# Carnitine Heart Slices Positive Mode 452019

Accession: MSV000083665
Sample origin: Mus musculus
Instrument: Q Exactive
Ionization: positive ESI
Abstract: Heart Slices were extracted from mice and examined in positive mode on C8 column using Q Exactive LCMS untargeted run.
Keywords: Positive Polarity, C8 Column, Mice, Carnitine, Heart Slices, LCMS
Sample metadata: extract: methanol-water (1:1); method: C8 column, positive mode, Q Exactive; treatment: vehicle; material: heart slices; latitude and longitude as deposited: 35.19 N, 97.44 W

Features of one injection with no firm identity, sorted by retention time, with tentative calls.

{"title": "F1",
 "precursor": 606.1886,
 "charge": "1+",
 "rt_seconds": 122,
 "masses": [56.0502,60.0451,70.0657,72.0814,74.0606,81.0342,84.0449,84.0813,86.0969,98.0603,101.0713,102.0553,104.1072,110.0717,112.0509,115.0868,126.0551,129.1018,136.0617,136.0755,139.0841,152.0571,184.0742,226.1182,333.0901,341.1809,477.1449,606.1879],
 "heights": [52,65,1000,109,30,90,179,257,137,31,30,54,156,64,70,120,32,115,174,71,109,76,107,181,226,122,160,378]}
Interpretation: Tentative composition C21H37N5NaO10S2+. Another ion of the same compound would help confirm this.

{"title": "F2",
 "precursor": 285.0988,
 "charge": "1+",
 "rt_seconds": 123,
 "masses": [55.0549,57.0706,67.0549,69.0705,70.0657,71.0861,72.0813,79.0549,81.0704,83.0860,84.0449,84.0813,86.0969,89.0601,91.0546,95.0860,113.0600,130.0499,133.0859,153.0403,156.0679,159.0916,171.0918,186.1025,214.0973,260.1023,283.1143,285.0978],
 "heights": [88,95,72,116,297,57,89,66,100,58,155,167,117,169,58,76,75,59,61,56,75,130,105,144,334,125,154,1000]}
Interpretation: Fragments with one fitting formula: 89.0601 C4H9O2+, 84.0813 C5H10N+, 70.0657 C4H8N+. Ranked ion formulas (unconfirmed): C14H13N4O3+ 0.10. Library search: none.

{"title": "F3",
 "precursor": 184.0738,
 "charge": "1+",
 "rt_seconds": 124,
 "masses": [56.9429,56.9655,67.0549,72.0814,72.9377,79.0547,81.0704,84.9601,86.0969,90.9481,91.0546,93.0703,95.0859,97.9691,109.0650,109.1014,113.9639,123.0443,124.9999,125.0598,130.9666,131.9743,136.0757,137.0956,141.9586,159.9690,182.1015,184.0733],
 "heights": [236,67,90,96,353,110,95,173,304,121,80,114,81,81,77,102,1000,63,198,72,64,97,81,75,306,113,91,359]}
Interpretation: Precursor loses C3H9N to 124.9999, H3PO4 to 86.0969. Tentative composition C5H15NO4P+. Possibly formed in the source. Much of the strong signal is not assigned to this ion.

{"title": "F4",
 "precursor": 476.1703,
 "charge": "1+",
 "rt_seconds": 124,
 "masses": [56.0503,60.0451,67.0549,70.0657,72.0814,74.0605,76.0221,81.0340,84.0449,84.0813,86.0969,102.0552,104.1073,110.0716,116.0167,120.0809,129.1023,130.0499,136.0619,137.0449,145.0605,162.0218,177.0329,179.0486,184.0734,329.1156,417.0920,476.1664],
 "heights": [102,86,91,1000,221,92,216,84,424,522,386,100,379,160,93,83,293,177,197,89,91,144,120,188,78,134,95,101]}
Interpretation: Fragments with one fitting formula: 84.0813 C5H10N+, 84.0449 C4H6NO+, 70.0657 C4H8N+. No formula scored well. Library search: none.

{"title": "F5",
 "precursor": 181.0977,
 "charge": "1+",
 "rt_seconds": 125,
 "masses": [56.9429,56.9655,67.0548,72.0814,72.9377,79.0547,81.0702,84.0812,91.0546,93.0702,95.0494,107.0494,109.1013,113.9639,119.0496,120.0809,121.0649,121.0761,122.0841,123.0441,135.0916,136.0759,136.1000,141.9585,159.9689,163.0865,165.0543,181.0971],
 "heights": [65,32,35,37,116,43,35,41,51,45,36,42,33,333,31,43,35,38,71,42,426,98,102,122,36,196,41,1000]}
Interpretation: Precursor loses CH3NO to 136.0759. Tentative composition C9H13N2O2+. The call may need more than this one scan.

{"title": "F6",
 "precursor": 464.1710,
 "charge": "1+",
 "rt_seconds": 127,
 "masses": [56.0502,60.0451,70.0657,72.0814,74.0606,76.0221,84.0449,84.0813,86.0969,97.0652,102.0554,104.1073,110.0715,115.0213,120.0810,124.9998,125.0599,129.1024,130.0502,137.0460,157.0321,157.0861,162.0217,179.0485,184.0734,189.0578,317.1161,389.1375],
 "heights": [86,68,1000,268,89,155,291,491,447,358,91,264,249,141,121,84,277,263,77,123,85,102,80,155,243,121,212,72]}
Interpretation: Tentative composition C18H30N3O9S+.

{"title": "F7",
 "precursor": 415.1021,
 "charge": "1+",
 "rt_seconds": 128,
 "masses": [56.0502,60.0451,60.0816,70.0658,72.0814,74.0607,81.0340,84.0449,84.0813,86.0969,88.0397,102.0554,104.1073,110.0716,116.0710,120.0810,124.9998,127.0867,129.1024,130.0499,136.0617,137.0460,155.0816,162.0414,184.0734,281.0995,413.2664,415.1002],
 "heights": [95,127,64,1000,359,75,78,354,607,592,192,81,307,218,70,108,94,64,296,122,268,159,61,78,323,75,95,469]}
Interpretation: Fragments with one fitting formula: 86.0969 C5H12N+, 84.0813 C5H10N+, 70.0658 C4H8N+. Ranked ion formulas (unconfirmed): C14H19N6O7S+ 0.38. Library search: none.

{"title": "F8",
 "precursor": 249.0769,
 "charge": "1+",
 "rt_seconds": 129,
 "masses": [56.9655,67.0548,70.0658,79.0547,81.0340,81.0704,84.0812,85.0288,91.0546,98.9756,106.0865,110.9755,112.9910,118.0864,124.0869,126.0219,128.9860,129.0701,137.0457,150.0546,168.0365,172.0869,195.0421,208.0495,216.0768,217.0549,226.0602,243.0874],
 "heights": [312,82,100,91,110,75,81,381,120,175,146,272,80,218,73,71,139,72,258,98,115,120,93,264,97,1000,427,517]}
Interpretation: Fragments with one fitting formula: 118.0864 C5H12NO2+, 106.0865 C4H12NO2+, 85.0288 C4H5O2+. No formula scored well. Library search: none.

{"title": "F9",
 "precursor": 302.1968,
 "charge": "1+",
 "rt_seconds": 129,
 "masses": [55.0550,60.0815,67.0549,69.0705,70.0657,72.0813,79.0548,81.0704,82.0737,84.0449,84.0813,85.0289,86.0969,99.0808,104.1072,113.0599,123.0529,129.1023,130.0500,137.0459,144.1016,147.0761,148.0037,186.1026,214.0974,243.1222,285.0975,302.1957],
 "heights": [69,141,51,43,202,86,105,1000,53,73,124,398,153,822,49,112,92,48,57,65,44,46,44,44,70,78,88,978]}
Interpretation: Likely formula C15H27NO5 ([M+H]+, ion C15H28NO5+).
Chance of each structure for C15H27NO5 [M+H]+: CC1CCCC(CC(=O)OC(CC(=O)[O-])C[N+](C)(C)C)O1 (in silico): 0.12; other: 0.88

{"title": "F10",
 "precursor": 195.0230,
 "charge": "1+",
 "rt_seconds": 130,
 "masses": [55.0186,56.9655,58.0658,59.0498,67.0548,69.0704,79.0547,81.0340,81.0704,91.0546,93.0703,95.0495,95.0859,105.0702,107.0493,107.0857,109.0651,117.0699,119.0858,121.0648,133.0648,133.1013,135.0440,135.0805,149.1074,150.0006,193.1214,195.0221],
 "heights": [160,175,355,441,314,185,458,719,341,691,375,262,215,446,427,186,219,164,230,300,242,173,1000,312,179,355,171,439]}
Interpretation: Fragments with one fitting formula: 91.0546 C7H7+, 81.0340 C5H5O+, 79.0547 C6H7+. No formula scored well. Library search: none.

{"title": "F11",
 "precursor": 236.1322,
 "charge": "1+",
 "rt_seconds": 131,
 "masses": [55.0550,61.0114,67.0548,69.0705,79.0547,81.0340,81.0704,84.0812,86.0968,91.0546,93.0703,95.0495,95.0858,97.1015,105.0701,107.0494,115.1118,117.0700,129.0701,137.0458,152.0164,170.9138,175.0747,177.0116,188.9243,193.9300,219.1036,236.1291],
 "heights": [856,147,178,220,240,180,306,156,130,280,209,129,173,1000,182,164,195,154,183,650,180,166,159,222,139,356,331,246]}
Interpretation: Fragments with one fitting formula: 97.1015 C7H13+, 69.0705 C5H9+, 55.0550 C4H7+. No formula scored well. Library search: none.

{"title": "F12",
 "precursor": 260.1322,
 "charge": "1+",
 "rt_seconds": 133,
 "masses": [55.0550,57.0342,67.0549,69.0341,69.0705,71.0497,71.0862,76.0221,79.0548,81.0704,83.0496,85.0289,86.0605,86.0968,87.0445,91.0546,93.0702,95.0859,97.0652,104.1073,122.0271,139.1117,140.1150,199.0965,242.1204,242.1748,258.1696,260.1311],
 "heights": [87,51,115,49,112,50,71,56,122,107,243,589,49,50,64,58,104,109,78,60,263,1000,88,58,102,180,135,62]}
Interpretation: Likely formula C12H21NO3S ([M+H]+, ion C12H22NO3S+).

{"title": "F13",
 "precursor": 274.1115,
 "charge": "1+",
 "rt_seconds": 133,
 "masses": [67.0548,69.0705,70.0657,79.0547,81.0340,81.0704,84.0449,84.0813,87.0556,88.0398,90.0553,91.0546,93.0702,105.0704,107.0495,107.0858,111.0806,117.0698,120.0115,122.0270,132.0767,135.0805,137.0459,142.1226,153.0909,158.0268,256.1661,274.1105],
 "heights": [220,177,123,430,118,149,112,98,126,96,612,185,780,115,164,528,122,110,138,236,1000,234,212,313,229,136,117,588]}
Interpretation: Fragments with one fitting formula: 107.0858 C8H11+, 93.0702 C7H9+, 90.0553 C3H8NO2+. No formula scored well. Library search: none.

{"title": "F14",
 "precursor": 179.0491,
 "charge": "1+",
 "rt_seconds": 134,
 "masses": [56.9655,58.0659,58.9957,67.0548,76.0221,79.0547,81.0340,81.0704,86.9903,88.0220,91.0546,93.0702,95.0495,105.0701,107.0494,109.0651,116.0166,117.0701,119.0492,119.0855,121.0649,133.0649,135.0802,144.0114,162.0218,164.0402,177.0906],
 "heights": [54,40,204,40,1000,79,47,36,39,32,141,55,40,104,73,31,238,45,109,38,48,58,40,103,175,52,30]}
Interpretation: Precursor loses H2O + NH3 to 144.0114. Likely Cys-gly, NC(CS)C(=O)NCC(=O)O or a close isomer (C5H10N2O3S, [M+H]+). Class: Carboxylic acids and derivatives.
Chance of each structure for C5H10N2O3S [M+H]+: Cys-gly, NC(CS)C(=O)NCC(=O)O: 0.84; other: 0.16

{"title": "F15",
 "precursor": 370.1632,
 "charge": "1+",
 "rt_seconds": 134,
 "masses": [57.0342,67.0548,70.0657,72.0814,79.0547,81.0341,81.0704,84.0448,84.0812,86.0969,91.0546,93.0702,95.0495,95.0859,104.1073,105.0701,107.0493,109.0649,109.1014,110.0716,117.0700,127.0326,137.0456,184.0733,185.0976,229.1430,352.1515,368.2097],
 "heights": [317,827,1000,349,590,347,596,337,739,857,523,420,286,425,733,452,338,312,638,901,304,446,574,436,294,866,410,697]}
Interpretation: Tentative composition C14H29NO8P+. A better scan would help confirm this.

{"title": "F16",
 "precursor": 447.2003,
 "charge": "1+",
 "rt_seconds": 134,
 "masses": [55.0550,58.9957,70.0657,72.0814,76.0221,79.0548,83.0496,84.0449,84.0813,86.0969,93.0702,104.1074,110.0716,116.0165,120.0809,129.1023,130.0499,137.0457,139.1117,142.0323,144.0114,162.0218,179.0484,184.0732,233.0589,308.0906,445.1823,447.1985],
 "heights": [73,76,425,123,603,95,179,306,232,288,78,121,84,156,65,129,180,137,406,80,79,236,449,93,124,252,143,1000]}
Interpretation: Fragments with one fitting formula: 86.0969 C5H12N+, 84.0449 C4H6NO+, 70.0657 C4H8N+. No formula scored well. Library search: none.

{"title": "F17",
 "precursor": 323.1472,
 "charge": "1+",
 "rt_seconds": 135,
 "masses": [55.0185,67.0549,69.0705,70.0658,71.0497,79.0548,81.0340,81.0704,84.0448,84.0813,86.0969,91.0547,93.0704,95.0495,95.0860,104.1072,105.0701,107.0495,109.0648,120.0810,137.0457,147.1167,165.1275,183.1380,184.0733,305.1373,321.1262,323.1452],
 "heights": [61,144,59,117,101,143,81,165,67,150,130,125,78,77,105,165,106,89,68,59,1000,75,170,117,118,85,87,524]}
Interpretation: Fragments with one fitting formula: 104.1072 C5H14NO+, 84.0813 C5H10N+, 81.0704 C6H9+. No formula scored well. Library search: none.

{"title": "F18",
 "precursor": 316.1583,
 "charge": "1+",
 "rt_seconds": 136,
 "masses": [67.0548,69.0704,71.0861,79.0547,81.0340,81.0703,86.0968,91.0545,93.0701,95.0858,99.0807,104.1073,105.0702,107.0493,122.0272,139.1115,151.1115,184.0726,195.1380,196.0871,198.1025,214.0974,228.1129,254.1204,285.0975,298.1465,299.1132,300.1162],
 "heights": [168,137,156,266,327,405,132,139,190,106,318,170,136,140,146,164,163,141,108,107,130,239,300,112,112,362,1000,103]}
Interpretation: Tentative composition C15H26NO4S+. The call may need more than this one scan.

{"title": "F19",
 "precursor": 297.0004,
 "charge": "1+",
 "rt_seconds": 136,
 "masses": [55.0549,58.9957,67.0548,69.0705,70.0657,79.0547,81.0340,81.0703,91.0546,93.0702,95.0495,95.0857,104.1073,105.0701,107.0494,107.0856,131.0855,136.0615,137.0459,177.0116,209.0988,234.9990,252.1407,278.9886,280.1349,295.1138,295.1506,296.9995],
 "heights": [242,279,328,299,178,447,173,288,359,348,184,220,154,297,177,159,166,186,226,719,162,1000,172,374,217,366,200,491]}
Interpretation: Fragments with one fitting formula: 93.0702 C7H9+, 91.0546 C7H7+, 79.0547 C6H7+. Ranked ion formulas (unconfirmed): C13H11Cl2N2S+ 0.34. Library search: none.
